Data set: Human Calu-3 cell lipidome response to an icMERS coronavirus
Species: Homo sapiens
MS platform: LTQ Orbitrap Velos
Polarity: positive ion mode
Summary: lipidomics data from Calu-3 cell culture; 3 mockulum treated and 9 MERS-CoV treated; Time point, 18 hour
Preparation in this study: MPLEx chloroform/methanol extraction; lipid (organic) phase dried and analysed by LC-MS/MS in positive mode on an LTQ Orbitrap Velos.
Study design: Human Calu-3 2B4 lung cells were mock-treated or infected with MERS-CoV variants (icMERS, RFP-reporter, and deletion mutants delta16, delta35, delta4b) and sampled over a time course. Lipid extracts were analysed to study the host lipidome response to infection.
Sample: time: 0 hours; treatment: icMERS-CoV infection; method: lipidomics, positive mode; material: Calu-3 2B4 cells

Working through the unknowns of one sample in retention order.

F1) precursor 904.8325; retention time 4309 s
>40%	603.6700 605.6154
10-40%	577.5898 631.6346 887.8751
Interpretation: Tentative composition C57H110NO6+.

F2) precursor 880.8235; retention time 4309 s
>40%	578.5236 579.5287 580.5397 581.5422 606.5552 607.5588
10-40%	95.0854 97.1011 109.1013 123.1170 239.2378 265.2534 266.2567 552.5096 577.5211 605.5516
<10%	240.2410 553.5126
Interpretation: Tentative composition C55H108NO6+. What was isolated is the M+2 isotope of that ion.

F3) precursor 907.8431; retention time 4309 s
>40%	605.5450 [C34H73N2O6+] 606.5514 607.5586 608.5607 [C38H74NO4+]
10-40%	95.0854 [C7H11+] 97.1011 [C7H13+] 109.1012 [C8H13+] 135.1172 [C10H15+] 184.0737 [C9H12O4+•] 265.2525 [C18H33O+] 266.2555 578.5229 579.5278 580.5296 [C36H70NO4+] 604.5397 632.5715 633.5746 634.5771 [C40H76NO4+]
Interpretation: Composition C56H111N2O6+; not identified further. This ion alone may not settle the call. Confidence 0.94.

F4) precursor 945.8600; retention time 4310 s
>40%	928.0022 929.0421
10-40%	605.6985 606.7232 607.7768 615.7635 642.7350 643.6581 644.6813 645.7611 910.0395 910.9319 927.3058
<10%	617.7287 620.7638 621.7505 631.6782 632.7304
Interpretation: Tentative composition C59H113N2O6+. This ion alone may not settle the call.

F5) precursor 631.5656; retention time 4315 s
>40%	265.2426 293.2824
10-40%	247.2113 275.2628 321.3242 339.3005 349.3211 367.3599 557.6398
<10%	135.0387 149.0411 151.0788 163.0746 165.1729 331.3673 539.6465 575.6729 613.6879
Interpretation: Tentative composition C41H75O4+. This scan alone may not settle the call.

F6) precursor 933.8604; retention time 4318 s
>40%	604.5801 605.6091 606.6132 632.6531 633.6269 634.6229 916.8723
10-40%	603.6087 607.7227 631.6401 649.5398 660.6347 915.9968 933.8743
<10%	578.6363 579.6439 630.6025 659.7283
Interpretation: Tentative composition C58H113N2O6+. This scan alone may not settle the call.

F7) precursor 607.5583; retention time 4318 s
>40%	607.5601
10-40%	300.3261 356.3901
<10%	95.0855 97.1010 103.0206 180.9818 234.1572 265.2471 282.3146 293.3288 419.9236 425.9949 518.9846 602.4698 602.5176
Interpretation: Tentative composition C39H73O4+. What was isolated is the M+2 isotope of that ion.

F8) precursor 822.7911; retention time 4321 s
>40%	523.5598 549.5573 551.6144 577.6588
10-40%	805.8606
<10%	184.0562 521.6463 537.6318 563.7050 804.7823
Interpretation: Tentative composition C52H104NO5+.

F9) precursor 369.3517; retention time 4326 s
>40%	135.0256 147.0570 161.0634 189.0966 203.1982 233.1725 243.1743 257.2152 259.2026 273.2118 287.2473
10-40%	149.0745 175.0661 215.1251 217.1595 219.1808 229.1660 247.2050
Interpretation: Composition C27H45+; not identified further. This scan alone may not settle the call. Much of the strong signal is not assigned to this ion.

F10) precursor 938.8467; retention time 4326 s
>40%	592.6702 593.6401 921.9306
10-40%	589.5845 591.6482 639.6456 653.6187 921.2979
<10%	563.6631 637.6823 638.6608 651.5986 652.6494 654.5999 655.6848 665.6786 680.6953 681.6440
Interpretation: Tentative composition C61H110NO5+. What was isolated is the M+2 isotope of that ion.

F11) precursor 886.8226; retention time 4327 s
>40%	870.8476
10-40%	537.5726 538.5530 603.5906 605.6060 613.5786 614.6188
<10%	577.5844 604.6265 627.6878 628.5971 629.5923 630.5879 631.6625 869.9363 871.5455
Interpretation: Tentative composition C57H108NO5+. This scan alone may not settle the call.

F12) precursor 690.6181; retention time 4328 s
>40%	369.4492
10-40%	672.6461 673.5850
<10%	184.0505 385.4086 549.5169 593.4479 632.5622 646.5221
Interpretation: Tentative composition C47H80NO2+.

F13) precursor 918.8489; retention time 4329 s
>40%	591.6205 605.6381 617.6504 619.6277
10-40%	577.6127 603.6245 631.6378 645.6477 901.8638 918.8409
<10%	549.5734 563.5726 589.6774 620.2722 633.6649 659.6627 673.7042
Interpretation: Tentative composition C58H112NO6+.

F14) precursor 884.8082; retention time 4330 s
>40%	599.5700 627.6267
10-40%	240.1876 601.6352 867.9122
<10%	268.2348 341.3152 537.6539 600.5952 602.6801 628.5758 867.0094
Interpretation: Tentative composition C57H106NO5+.

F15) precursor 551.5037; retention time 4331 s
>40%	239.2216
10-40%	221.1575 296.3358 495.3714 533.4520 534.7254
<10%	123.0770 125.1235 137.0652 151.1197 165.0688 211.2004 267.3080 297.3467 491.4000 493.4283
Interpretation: Composition C35H67O4+; not identified further. This scan alone may not settle the call.

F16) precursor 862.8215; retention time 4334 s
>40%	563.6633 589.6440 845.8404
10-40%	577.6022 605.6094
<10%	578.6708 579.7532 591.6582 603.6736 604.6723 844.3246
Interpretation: Tentative composition C55H108NO5+. This scan alone may not settle the call.

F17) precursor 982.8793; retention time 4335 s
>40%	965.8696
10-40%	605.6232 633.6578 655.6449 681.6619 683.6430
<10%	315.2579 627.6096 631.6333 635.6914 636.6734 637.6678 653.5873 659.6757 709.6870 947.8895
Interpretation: Tentative composition C63H116NO6+.

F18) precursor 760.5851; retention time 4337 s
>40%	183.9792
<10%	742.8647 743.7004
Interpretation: Tentatively the lipid PC 34:1 (C42H82NO8P, [M+H]+). This scan alone may not settle the call. Confidence 0.66.

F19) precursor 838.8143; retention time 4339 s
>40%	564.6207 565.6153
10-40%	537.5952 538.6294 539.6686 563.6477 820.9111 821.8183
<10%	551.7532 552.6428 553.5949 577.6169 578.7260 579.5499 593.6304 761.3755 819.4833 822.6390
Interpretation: Tentative composition C53H106NO5+. What was isolated is the M+2 isotope of that ion. Confidence 0.66.

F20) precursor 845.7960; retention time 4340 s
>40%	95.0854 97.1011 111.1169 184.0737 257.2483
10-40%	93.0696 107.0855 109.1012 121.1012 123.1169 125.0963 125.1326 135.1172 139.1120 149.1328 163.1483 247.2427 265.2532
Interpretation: Fragments with one fitting formula: 163.1483 C12H19+, 149.1328 C11H17+, 139.1120 C9H15O+, 135.1172 C10H15+, 125.1326 C9H17+, 125.0963 C8H13O+, 123.1169 C9H15+, 121.1012 C9H13+, 111.1169 C8H15+, 109.1012 C8H13+, 107.0855 C8H11+, 97.1011 C7H13+, 95.0854 C7H11+, 93.0696 C7H9+. No confident formula. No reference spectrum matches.

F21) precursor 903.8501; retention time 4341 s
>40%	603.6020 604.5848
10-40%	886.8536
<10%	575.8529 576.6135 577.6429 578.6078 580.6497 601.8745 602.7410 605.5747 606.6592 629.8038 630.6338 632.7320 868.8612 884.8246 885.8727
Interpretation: Tentative composition C57H111N2O5+. This ion alone may not settle the call.

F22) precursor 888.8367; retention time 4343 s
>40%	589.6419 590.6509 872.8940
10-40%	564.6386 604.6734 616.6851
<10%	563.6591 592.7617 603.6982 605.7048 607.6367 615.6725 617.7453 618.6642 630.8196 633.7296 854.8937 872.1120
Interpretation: Tentative composition C57H110NO5+. This scan alone may not settle the call. Much of the strong signal is not assigned to this ion.

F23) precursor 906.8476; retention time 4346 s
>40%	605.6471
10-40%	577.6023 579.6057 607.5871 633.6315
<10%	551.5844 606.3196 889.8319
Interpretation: Tentative composition C57H112NO6+. Confidence 0.75.

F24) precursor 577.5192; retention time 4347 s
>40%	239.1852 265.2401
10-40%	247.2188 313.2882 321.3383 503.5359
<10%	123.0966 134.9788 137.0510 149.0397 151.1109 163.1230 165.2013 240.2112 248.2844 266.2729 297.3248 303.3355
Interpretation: Composition C37H69O4+; not identified further. This scan alone may not settle the call.

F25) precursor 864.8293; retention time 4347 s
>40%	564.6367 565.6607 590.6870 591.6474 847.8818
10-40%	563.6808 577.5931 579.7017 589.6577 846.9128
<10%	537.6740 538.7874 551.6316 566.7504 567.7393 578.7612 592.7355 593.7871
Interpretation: Tentative composition C55H108NO5+. What was isolated is the M+2 isotope of that ion.
